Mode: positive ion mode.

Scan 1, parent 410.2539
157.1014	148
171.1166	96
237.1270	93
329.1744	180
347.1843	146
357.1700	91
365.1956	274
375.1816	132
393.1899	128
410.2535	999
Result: Ion formula probably C22H36NO6+. Observed at 1.9 min.

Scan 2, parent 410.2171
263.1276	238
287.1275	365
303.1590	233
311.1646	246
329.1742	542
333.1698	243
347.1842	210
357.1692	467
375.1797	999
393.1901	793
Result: The ion is C21H32NO7+. Observed at 1.9 min.

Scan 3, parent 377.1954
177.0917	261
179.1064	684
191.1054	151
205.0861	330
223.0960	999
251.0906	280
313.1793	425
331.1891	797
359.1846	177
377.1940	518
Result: Precursor loses CH2O2 + H2O to 313.1793. Observed at 2.1 min.

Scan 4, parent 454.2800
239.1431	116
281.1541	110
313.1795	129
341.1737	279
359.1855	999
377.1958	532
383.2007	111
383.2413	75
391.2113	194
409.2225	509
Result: Ion formula probably C24H40NO7+. Observed at 2.1 min.
Fragment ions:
- 409.2225 C22H33O7+
- 391.2113 C22H31O6+
- 377.1958 C21H29O6+
- 359.1855 C21H27O5+
- 239.1431 C17H19O+

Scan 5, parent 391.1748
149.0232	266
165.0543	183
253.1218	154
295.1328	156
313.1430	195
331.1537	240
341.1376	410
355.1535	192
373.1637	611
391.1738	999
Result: Precursor loses C2H4O2 to 331.1537. Observed at 2.3 min.

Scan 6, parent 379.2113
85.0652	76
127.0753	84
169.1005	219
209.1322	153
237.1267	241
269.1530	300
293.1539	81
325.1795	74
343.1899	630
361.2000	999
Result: The ion is C21H31O6+. A better scan would help confirm this. Observed at 2.3 min.

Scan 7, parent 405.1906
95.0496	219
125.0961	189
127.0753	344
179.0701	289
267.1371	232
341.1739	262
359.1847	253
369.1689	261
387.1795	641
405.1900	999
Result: The ion is C22H29O7+. A better scan would help confirm this. Observed at 2.4 min.

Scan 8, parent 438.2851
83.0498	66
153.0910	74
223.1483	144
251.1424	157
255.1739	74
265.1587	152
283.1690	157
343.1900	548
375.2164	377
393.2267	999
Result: Ion formula probably C24H40NO6+. Observed at 2.4 min.

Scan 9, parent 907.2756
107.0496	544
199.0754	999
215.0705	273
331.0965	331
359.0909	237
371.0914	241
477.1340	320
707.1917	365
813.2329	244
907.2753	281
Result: Ion C56H43O12+, likely [M+H]+ of C56H42O12; structure open. Observed at 2.4 min.
Structure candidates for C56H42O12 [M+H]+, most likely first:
- Vaticanol B, Oc1ccc(C2Oc3cc(O)cc(C4c5c(O)cc6c7c5C(C(c5ccc(O)cc5)c5c(O)cc(O)cc5C7C(c5ccc(O)cc5)O6)C4c4ccc(O)cc4)c3C2c2cc(O)cc(O)c2)cc1 9%
- Hopeaphenol, Oc1ccc(C2Oc3cc(O)cc4c3C2c2cc(O)cc(O)c2C(c2ccc(O)cc2)C4C2c3cc(O)cc4c3C(c3cc(O)cc(O)c3C2c2ccc(O)cc2)C(c2ccc(O)cc2)O4)cc1 5%
- Oc1ccc(C2Oc3cc(O)c4c5c3C2c2cc(O)cc(O)c2C(c2ccc(O)cc2)C5c2c(O)cc(O)c3c2C(C4c2ccc(O)cc2)C(c2cc(O)cc(O)c2)C3c2ccc(O)cc2)cc1 5%
- Oc1ccc(C2Oc3cc(O)c4c(c3C2c2cc(O)cc(O)c2)C2C(c3ccc(O)cc3)c3c(O)cc5c(c3C2C4c2ccc(O)cc2)C(c2cc(O)cc(O)c2)C(c2ccc(O)cc2)O5)cc1 5%
- other 76%
Fragment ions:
- 907.2753 C56H43O12+ precursor
- 813.2329 C50H37O11+
- 707.1917 C43H31O10+
- 477.1340 C30H21O6+
- 371.0914 C23H15O5+
- 331.0965 C21H15O4+
- 215.0705 C13H11O3+
- 199.0754 C13H11O2+
- 107.0496 C7H7O+

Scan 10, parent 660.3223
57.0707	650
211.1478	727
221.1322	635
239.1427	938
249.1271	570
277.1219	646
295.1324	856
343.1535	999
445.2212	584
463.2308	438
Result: Ion formula probably C31H50NO14+. Observed at 2.5 min.

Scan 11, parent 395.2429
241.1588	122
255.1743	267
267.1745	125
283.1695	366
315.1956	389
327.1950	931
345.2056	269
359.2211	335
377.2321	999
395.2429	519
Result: Ion C22H35O6+, likely [M+H]+ of C22H34O6; structure open. Observed at 2.5 min.

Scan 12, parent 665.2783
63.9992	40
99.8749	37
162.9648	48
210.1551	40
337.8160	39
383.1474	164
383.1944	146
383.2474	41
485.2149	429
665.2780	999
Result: Ion formula probably C31H46NaO14+. Observed at 2.5 min.
Fragment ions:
- 665.2780 C31H46NaO14+ precursor
- 485.2149 C25H34NaO8+
- 383.1474 C20H24NaO6+

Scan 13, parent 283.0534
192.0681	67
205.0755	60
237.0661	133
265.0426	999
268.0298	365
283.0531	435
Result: Precursor loses H2O to 265.0426. Formula candidates: C7H15N4O4S2+ (97% of fragment height). Observed at 2.5 min.

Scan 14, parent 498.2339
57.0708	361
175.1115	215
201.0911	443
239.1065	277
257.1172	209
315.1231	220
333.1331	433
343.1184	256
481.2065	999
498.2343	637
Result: Ion formula probably C24H36NO10+. Observed at 2.5 min.
Fragment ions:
- 498.2343 C24H36NO10+ precursor
- 481.2065 C24H33O10+
- 257.1172 C16H17O3+
- 239.1065 C16H15O2+
- 201.0911 C13H13O2+
- 175.1115 C12H15O+
- 57.0708 C4H9+

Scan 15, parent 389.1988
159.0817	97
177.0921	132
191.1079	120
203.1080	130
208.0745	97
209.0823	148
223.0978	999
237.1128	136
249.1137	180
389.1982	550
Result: [M+H]+ of C22H28O6; probably Quassin, COC1=CC(C)C2CC3OC(=O)CC4C(C)=C(OC)C(=O)C(C2(C)C1=O)C34C or a near isomer. Observed at 2.6 min.
Structure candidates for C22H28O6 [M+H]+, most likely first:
- Quassin, COC1=CC(C)C2CC3OC(=O)CC4C(C)=C(OC)C(=O)C(C2(C)C1=O)C34C 30%
- other 70%
Fragment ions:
- 389.1982 C22H29O6+ precursor
- 249.1137 C14H17O4+
- 237.1128 C13H17O4+
- 223.0978 C12H15O4+
- 209.0823 C11H13O4+
- 203.1080 C13H15O2+
- 191.1079 C12H15O2+
- 177.0921 C11H13O2+
- 159.0817 C11H11O+

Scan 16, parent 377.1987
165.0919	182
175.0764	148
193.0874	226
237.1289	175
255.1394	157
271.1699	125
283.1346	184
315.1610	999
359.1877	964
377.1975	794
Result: No annotation. Observed at 2.6 min.

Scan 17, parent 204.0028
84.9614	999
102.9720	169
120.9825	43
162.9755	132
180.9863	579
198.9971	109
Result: Likely inorganic or metal-containing ion. Observed at 2.6 min.

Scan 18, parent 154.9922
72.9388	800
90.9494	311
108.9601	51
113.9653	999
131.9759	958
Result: Likely inorganic or metal-containing ion. Observed at 2.6 min.

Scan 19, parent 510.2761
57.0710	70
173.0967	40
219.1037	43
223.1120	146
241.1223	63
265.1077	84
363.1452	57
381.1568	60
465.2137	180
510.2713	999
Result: Not annotated. Observed at 2.6 min.

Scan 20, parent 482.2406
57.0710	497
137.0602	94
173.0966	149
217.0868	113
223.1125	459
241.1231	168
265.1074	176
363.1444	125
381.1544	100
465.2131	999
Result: Unassigned. Observed at 2.6 min.

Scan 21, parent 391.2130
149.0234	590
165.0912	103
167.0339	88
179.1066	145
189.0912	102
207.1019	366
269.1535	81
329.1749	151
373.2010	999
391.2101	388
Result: Ion C22H31O6+, likely [M+H]+ of C22H30O6; structure open. Observed at 2.6 min.
Structure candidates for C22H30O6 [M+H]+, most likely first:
- Neoquassin, COC1=CC(C)C2CC3OC(O)CC4C(C)=C(OC)C(=O)C(C2(C)C1=O)C34C 46%
- other 54%
Fragment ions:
- 391.2101 C22H31O6+ precursor
- 373.2010 C22H29O5+
- 329.1749 C20H25O4+
- 269.1535 C18H21O2+
- 207.1019 C12H15O3+
- 189.0912 C12H13O2+
- 179.1066 C11H15O2+
- 167.0339 C8H7O4+
- 165.0912 C10H13O2+
- 149.0234 C8H5O3+

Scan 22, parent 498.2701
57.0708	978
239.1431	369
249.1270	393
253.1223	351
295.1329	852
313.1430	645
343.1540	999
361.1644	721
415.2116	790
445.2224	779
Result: Ion C25H40NO9+, likely [M+NH4]+ of C25H36O9; structure open. Observed at 2.7 min.

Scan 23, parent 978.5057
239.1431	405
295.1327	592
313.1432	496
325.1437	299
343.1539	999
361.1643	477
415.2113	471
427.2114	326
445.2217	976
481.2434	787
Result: Unassigned. Observed at 2.7 min.

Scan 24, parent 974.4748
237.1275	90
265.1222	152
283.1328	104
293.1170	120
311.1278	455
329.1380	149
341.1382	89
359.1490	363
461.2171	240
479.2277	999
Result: Ion C50H72NO18+, likely [2M+NH4]+ of C25H34O9; structure open. This ion alone may not settle the call. Observed at 2.7 min.
Fragment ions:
- 479.2277 C25H35O9+
- 461.2171 C25H33O8+
- 359.1490 C20H23O6+
- 341.1382 C20H21O5+
- 311.1278 C19H19O4+
- 283.1328 C18H19O3+
- 265.1222 C18H17O2+
- 237.1275 C17H17O+

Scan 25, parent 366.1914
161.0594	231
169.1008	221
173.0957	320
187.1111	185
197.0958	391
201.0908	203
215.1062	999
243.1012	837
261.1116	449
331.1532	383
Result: The ion is C19H28NO6+. This ion alone may not settle the call. Observed at 2.8 min.

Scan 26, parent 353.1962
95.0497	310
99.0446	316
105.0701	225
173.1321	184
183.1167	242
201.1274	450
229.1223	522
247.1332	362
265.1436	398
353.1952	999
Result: Ion C19H29O6+, likely [M+H]+ of C19H28O6; structure open. Observed at 3.2 min.
Structure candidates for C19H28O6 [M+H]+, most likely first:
- Tirotundin, C=C1C(=O)OC2CC(C)C3(O)CCC(C)(CC(OC(=O)C(C)C)C12)O3 39%
- CC1=C2C3OC(=O)C(C)C3C(OC(=O)C(C)C)CC(C)(O)C2CC1O 7%
- other 54%
Fragment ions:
- 353.1952 C19H29O6+ precursor
- 265.1436 C15H21O4+
- 247.1332 C15H19O3+
- 201.1274 C14H17O+
- 183.1167 C14H15+
- 173.1321 C13H17+
- 105.0701 C8H9+
- 99.0446 C5H7O2+
- 95.0497 C6H7O+

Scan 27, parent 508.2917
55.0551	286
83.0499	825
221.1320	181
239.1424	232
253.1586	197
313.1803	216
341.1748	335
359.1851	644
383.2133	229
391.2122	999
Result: No annotation. Observed at 3.3 min.

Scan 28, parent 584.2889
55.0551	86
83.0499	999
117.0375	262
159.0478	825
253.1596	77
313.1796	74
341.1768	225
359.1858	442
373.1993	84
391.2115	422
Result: Formula candidates: C29H46NO9S+ (80% of fragment height). Observed at 3.4 min.

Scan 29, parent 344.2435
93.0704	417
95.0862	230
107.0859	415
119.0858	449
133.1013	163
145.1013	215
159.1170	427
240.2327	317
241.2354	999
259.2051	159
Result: Ion formula probably C18H34NO5+. Observed at 3.4 min.
Fragment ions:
- 240.2327 C15H30NO+
- 159.1170 C12H15+
- 145.1013 C11H13+
- 133.1013 C10H13+
- 119.0858 C9H11+
- 107.0859 C8H11+
- 95.0862 C7H11+
- 93.0704 C7H9+

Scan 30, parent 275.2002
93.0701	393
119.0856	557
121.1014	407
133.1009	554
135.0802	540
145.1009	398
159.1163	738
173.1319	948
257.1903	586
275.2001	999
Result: The ion is C18H27O2+. Observed at 3.8 min.
Fragment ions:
- 275.2001 C18H27O2+ precursor
- 257.1903 C18H25O+
- 145.1009 C11H13+
- 135.0802 C9H11O+
- 133.1009 C10H13+
- 121.1014 C9H13+
- 119.0856 C9H11+
- 93.0701 C7H9+

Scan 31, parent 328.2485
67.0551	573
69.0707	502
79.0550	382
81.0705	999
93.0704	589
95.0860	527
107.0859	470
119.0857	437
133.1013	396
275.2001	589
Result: Ion C18H34NO4+, likely [M+NH4]+ of C18H30O4; structure open. Observed at 3.8 min.
Fragment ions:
- 133.1013 C10H13+
- 119.0857 C9H11+
- 107.0859 C8H11+
- 95.0860 C7H11+
- 93.0704 C7H9+
- 81.0705 C6H9+
- 79.0550 C6H7+
- 69.0707 C5H9+
- 67.0551 C5H7+

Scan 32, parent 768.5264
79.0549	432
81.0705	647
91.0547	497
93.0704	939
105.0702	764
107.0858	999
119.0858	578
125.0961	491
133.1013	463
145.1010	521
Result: Ion formula probably C42H74NO11+. Observed at 3.9 min.
Fragment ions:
- 145.1010 C11H13+
- 133.1013 C10H13+
- 125.0961 C8H13O+
- 119.0858 C9H11+
- 107.0858 C8H11+
- 105.0702 C8H9+
- 93.0704 C7H9+
- 91.0547 C7H7+
- 81.0705 C6H9+
- 79.0549 C6H7+

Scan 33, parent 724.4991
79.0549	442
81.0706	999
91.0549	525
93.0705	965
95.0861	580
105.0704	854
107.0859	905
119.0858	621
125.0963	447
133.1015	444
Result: Ion C40H70NO10+, likely [M+NH4]+ of C40H66O10; structure open. Observed at 4.6 min.
Fragment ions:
- 133.1015 C10H13+
- 125.0963 C8H13O+
- 119.0858 C9H11+
- 107.0859 C8H11+
- 105.0704 C8H9+
- 95.0861 C7H11+
- 93.0705 C7H9+
- 91.0549 C7H7+
- 81.0706 C6H9+
- 79.0549 C6H7+

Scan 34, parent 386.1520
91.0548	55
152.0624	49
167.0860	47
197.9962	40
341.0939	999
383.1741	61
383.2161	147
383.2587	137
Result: Formula candidates: C21H25NO4P+ (61% of fragment height). If C21H25NO4P+: assigned ions: 341.0939 C19H18O4P+, 197.9962 C7H5NO4P+, 167.0860 C13H11+, 91.0548 C7H7+. Observed at 4.8 min.

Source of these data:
Source: Quassia africana
MS platform: Q Exactive
Method: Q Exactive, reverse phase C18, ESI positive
Material: leaves
Extract: ethyl acetate (100%)
Title: sdiv ecometabolomics toydataset
Tags: ecometabolomics
